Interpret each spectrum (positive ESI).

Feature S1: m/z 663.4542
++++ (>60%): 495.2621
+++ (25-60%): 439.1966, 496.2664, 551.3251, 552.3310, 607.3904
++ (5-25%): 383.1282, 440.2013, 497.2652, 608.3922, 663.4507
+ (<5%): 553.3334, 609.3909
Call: Best ion formula, uncertain: C42H64O4P+. The call may need more than this one scan. RT = 8.4 min

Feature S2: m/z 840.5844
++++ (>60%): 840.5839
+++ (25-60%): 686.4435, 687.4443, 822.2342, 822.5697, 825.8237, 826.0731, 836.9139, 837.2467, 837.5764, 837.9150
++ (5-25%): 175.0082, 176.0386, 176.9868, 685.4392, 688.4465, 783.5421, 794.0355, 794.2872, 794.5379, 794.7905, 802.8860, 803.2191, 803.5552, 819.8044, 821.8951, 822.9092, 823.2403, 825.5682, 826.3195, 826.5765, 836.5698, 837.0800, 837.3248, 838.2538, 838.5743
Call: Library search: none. No confident formula. Precursor loses H2O to 822.5697, C2H6O to 794.5379. RT = 8.5 min

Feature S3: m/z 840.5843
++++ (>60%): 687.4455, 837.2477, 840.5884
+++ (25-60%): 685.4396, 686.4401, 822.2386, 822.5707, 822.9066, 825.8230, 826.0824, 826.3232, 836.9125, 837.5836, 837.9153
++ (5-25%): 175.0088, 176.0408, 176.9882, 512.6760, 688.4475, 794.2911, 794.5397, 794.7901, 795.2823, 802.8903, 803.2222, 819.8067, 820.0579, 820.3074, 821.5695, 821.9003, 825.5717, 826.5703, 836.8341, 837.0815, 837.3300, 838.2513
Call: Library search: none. No confident formula. Precursor loses H2O to 822.5707, C2H6O to 794.5397. RT = 8.5 min

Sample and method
Sample origin: Paenibacillus
Instrument: impact HD
Run details: material: bacterial culture extract; medium: Nutrient Broth; time: 96 h
Title: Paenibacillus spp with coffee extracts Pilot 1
